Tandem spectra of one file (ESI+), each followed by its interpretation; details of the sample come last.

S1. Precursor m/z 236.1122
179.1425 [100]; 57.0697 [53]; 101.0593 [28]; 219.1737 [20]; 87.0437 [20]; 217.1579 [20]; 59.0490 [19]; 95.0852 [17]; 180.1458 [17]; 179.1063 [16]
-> Best ion formula, uncertain: C9H18NO6+. RT = 169 s

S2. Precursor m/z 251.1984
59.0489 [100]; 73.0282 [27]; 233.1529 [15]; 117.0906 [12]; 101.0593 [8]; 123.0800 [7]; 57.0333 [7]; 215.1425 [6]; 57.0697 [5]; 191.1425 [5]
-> Low-mass fragments fit 123.0800 C8H11O+, 117.0906 C6H13O2+, 101.0593 C5H9O2+, 73.0282 C3H5O2+, 59.0489 C3H7O+, 57.0697 C4H9+, 57.0333 C3H5O+. Formula: undetermined. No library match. RT = 162 s

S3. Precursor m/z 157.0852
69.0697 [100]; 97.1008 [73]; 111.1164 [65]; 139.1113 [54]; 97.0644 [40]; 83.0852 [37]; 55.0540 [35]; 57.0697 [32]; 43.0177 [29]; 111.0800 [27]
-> Likely formula C8H12O3 ([M+H]+, ion C8H13O3+). Estimated probability 0.74. RT = 170 s.
Assigned peaks: m/z 43.0177 C2H3O+; m/z 55.0540 C4H7+; m/z 57.0697 C4H9+; m/z 69.0697 C5H9+ loss of C3H4O3; m/z 83.0852 C6H11+ loss of C2H2O3; m/z 97.0644 C6H9O+ loss of C2H4O2; m/z 111.0800 C7H11O+ loss of CH2O2

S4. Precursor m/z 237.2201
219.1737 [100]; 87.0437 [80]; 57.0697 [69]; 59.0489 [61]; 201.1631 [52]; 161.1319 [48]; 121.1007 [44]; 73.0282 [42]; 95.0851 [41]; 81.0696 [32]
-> Likely formula C16H28O ([M+H]+, ion C16H29O+). Estimated probability 0.90. RT = 164 s.
Assigned peaks: m/z 57.0697 C4H9+; m/z 59.0489 C3H7O+; m/z 81.0696 C6H9+; m/z 95.0851 C7H11+; m/z 121.1007 C9H13+

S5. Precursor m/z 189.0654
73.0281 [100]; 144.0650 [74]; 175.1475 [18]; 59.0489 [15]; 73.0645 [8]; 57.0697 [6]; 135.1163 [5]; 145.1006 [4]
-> Low-mass fragments fit 73.0645 C4H9O+, 73.0281 C3H5O2+, 59.0489 C3H7O+, 57.0697 C4H9+. Formula: undetermined. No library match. RT = 165 s

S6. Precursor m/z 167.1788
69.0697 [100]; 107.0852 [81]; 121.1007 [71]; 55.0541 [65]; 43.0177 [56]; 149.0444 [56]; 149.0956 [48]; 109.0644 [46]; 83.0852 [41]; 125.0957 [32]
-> Ion formula C12H23+; adduct and structure open. RT = 178 s

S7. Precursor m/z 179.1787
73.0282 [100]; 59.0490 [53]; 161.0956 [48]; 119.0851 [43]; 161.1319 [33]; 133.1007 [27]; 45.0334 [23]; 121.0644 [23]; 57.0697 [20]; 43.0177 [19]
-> Best ion formula, uncertain: C13H23+. This spectrum alone may not be enough to confirm it. RT = 171 s

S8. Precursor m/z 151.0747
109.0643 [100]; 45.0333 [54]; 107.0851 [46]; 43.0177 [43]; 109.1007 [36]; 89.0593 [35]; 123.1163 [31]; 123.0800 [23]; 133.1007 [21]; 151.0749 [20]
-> Likely formula C9H10O2 ([M+H]+, ion C9H11O2+). Estimated probability 0.84. RT = 160 s.
Possible structures for C9H10O2 [M+H]+ (probability): p-Tolyl acetate, CC(=O)Oc1ccc(C)cc1: 0.04; Acetoanisole, COc1ccc(C(C)=O)cc1: 0.04; o-Tolyl acetate, CC(=O)Oc1ccccc1C: 0.04; none of these: 0.88
Assigned peaks: m/z 43.0177 C2H3O+; m/z 45.0333 C2H5O+; m/z 107.0851 C8H11+ loss of CO2; m/z 109.0643 C7H9O+ loss of C2H2O; m/z 123.0800 C8H11O+ loss of CO; m/z 151.0749 precursor

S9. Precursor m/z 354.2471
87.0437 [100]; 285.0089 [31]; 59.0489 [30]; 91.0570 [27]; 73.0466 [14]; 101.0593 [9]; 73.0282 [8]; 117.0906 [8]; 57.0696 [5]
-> Best ion formula, uncertain: C16H36NO7+. Estimated probability 0.83. RT = 170 s.
Assigned peaks: m/z 57.0696 C4H9+; m/z 59.0489 C3H7O+; m/z 73.0282 C3H5O2+; m/z 87.0437 C4H7O2+; m/z 101.0593 C5H9O2+; m/z 117.0906 C6H13O2+

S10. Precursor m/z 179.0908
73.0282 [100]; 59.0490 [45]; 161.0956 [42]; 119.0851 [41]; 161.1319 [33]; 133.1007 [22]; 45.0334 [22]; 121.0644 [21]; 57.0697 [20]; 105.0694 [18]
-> Likely formula C7H14O5 ([M+H]+, ion C7H15O5+). RT = 175 s

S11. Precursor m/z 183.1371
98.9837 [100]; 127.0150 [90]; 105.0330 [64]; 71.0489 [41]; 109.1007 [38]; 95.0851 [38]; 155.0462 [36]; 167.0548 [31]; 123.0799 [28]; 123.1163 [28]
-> Likely formula C11H18O2 ([M+H]+, ion C11H19O2+). RT = 167 s

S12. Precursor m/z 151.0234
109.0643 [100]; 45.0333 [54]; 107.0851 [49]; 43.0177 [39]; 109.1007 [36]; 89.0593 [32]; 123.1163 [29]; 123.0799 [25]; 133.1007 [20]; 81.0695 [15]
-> Low-mass fragments fit 45.0333 C2H5O+, 43.0177 C2H3O+. Formula: undetermined. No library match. RT = 168 s

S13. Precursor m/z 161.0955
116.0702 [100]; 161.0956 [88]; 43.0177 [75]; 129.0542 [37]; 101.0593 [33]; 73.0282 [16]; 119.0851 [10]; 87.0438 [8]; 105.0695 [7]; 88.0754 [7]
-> Best ion formula, uncertain: C11H13O+. This spectrum alone may not be enough to confirm it. RT = 176 s

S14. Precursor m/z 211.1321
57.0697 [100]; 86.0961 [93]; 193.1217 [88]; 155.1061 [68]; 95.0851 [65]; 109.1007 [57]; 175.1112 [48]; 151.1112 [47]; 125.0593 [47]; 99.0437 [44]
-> Precursor loses H2O to 193.1217, 2 H2O to 175.1112, C2H4O2 to 151.1112. Low-mass fragments fit 155.1061 C9H15O2+, 151.1112 C10H15O+, 125.0593 C7H9O2+, 109.1007 C8H13+, 99.0437 C5H7O2+, 95.0851 C7H11+, 86.0961 C5H12N+, 57.0697 C4H9+. Formula: undetermined. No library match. RT = 160 s

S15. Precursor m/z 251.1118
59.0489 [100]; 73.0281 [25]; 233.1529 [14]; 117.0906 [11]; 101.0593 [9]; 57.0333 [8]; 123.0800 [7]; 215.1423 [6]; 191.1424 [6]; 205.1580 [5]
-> Low-mass fragments fit 117.0906 C6H13O2+, 101.0593 C5H9O2+, 73.0281 C3H5O2+, 59.0489 C3H7O+, 57.0333 C3H5O+. Formula candidates: C10H19O7+ (71% of fragment height). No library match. RT = 161 s

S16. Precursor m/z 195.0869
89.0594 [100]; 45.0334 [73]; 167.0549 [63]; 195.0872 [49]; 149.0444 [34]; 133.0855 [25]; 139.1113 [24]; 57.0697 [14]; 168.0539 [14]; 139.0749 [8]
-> Likely formula C8H10N4O2 ([M+H]+, ion C8H11N4O2+). Estimated probability 0.78. RT = 160 s.
Assigned peaks: m/z 45.0334 C2H5O+; m/z 57.0697 C4H9+; m/z 149.0444 C6H5N4O+ loss of C2H6O; m/z 167.0549 C6H7N4O2+ loss of C2H4; m/z 195.0872 precursor

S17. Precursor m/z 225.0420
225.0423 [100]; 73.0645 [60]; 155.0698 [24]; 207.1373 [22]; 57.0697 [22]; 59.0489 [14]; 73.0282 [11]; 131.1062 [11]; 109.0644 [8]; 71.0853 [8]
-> Low-mass fragments fit 109.0644 C7H9O+, 73.0645 C4H9O+, 73.0282 C3H5O2+, 71.0853 C5H11+, 59.0489 C3H7O+, 57.0697 C4H9+. Formula: undetermined. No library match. RT = 167 s

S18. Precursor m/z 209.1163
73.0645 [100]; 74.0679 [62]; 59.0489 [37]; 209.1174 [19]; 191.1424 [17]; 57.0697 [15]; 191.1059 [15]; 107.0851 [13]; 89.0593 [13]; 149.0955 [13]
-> Likely formula C12H16O3 ([M+H]+, ion C12H17O3+). Estimated probability 0.85. RT = 167 s.
Assigned peaks: m/z 57.0697 C4H9+; m/z 59.0489 C3H7O+; m/z 73.0645 C4H9O+; m/z 107.0851 C8H11+; m/z 149.0955 C10H13O+ loss of C2H4O2; m/z 191.1059 C12H15O2+ loss of H2O; m/z 209.1174 precursor

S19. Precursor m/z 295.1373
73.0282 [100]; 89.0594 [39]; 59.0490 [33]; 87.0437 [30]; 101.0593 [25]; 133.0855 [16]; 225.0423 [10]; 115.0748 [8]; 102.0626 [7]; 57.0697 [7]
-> Likely formula C12H22O8 ([M+H]+, ion C12H23O8+). Estimated probability 0.87. RT = 170 s.
Assigned peaks: m/z 57.0697 C4H9+; m/z 59.0490 C3H7O+; m/z 73.0282 C3H5O2+; m/z 87.0437 C4H7O2+; m/z 89.0594 C4H9O2+; m/z 101.0593 C5H9O2+; m/z 115.0748 C6H11O2+

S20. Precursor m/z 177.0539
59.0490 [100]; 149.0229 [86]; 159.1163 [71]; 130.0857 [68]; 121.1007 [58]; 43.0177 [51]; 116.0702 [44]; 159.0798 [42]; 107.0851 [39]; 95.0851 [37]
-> Ion formula C10H9O3+; adduct and structure open. RT = 169 s

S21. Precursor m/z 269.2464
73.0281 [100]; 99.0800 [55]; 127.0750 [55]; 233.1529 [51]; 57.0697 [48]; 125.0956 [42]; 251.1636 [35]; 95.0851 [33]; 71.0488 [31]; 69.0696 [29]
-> Likely formula C17H32O2 ([M+H]+, ion C17H33O2+). Estimated probability 0.87. RT = 167 s.
Assigned peaks: m/z 57.0697 C4H9+; m/z 69.0696 C5H9+; m/z 71.0488 C4H7O+; m/z 73.0281 C3H5O2+; m/z 95.0851 C7H11+; m/z 99.0800 C6H11O+; m/z 125.0956 C8H13O+; m/z 127.0750 C7H11O2+

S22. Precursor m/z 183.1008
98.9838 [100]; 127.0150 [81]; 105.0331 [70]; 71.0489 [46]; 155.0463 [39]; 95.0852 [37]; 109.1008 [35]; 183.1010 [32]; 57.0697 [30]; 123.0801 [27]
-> Likely formula C10H14O3 ([M+H]+, ion C10H15O3+). Estimated probability 0.78. RT = 172 s.
Assigned peaks: m/z 57.0697 C4H9+; m/z 71.0489 C4H7O+; m/z 95.0852 C7H11+ loss of C3H4O3; m/z 105.0331 C7H5O+ loss of C3H10O2; m/z 109.1008 C8H13+ loss of C2H2O3; m/z 123.0801 C8H11O+ loss of C2H4O2; m/z 183.1010 precursor

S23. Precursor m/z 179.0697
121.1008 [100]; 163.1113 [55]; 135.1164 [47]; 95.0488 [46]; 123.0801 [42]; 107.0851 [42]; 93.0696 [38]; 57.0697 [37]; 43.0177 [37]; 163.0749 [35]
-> Likely formula C10H10O3 ([M+H]+, ion C10H11O3+). Estimated probability 0.78. RT = 175 s.
Assigned peaks: m/z 43.0177 C2H3O+; m/z 93.0696 C7H9+ loss of C3H2O3; m/z 95.0488 C6H7O+ loss of C4H4O2; m/z 107.0851 C8H11+ loss of C2O3; m/z 123.0801 C8H11O+ loss of C2O2

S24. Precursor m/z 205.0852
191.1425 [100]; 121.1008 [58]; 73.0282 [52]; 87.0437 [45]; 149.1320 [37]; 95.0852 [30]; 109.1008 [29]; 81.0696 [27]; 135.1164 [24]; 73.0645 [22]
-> Best ion formula, uncertain: C12H13O3+. This spectrum alone may not be enough to confirm it. RT = 175 s

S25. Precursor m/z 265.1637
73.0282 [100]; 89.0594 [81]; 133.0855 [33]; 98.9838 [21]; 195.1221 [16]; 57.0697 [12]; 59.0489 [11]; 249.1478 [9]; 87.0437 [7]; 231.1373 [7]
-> Likely formula C12H24O6 ([M+H]+, ion C12H25O6+). Estimated probability 0.78. RT = 160 s.
Assigned peaks: m/z 57.0697 C4H9+; m/z 59.0489 C3H7O+; m/z 73.0282 C3H5O2+; m/z 87.0437 C4H7O2+; m/z 89.0594 C4H9O2+; m/z 195.1221 C8H19O5+ loss of C4H6O

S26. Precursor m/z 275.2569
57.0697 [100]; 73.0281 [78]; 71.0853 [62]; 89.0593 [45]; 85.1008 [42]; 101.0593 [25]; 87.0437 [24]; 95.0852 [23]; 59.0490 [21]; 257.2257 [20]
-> Best ion formula, uncertain: C16H35O3+. This spectrum alone may not be enough to confirm it. Estimated probability 0.69. RT = 165 s.
Possible structures for C16H34O3 [M+H]+ (probability): 2-(2-dodecoxyethoxy)ethanol, CCCCCCCCCCCCOCCOCCO: 0.38; none of these: 0.62
Assigned peaks: m/z 57.0697 C4H9+; m/z 59.0490 C3H7O+; m/z 71.0853 C5H11+; m/z 73.0281 C3H5O2+; m/z 85.1008 C6H13+; m/z 87.0437 C4H7O2+; m/z 95.0852 C7H11+; m/z 101.0593 C5H9O2+

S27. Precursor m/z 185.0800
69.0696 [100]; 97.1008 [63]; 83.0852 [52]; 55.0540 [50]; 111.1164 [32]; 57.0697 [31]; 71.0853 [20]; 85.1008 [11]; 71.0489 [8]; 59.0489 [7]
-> Likely formula C9H12O4 ([M+H]+, ion C9H13O4+). Estimated probability 0.88. RT = 174 s.
Assigned peaks: m/z 55.0540 C4H7+; m/z 57.0697 C4H9+; m/z 59.0489 C3H7O+; m/z 69.0696 C5H9+; m/z 71.0489 C4H7O+; m/z 71.0853 C5H11+; m/z 83.0852 C6H11+; m/z 85.1008 C6H13+ loss of C3O4; m/z 97.1008 C7H13+ loss of C2O4

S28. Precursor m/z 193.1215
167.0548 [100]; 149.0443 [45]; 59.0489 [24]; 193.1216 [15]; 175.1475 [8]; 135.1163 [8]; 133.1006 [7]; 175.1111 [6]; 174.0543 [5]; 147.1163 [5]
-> Likely formula C12H16O2 ([M+H]+, ion C12H17O2+). Some main peaks are unassigned, so the spectrum may be mixed. RT = 166 s

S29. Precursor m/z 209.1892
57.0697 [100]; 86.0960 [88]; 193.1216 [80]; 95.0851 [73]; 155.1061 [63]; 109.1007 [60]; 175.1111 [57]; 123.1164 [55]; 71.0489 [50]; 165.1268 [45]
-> Low-mass fragments fit 165.1268 C11H17O+, 123.1164 C9H15+, 109.1007 C8H13+, 95.0851 C7H11+, 71.0489 C4H7O+, 57.0697 C4H9+. Formula: undetermined. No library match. RT = 165 s

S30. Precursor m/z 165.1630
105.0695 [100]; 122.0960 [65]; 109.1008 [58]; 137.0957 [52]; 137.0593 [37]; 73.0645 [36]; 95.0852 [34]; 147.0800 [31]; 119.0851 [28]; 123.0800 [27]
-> Best ion formula, uncertain: C12H21+. Some main peaks are unassigned, so the spectrum may be mixed. RT = 172 s

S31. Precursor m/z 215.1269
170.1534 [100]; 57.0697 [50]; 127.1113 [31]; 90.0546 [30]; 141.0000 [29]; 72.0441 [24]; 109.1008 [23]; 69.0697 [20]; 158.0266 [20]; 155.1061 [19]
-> Likely formula C11H18O4 ([M+H]+, ion C11H19O4+). RT = 161 s

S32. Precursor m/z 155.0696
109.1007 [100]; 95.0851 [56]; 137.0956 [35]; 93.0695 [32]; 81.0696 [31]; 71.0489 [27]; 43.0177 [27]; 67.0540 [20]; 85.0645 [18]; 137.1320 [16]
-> Likely formula C8H10O3 ([M+H]+, ion C8H11O3+). Estimated probability 0.79. RT = 173 s.
Assigned peaks: m/z 43.0177 C2H3O+; m/z 67.0540 C5H7+ loss of C3H4O3; m/z 71.0489 C4H7O+ loss of C4H4O2; m/z 81.0696 C6H9+ loss of C2H2O3; m/z 85.0645 C5H9O+ loss of C3H2O2; m/z 93.0695 C7H9+ loss of CH2O3

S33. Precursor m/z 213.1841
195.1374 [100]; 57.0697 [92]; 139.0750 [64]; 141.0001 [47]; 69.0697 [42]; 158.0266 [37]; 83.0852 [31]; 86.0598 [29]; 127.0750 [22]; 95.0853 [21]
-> Likely formula C13H24O2 ([M+H]+, ion C13H25O2+). Estimated probability 0.99. RT = 177 s.
Assigned peaks: m/z 57.0697 C4H9+; m/z 69.0697 C5H9+; m/z 83.0852 C6H11+; m/z 95.0853 C7H11+; m/z 127.0750 C7H11O2+ loss of C6H14

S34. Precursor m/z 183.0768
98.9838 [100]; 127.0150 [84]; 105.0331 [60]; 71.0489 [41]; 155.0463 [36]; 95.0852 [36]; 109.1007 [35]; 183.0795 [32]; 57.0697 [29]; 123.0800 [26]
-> Best ion formula, uncertain: C6H16O4P+. Estimated probability 0.88. RT = 168 s.
Assigned peaks: m/z 57.0697 C4H9+; m/z 71.0489 C4H7O+; m/z 98.9838 H4O4P+ loss of C6H12; m/z 127.0150 C2H8O4P+ loss of C4H8; m/z 155.0463 C4H12O4P+ loss of C2H4; m/z 183.0795 precursor

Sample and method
Source: Archangium primigenium
Instrument: Orbitrap Fusion
Method: Orbitrap Fusion
Dataset: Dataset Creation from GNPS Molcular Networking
Tags: Archangium
Repository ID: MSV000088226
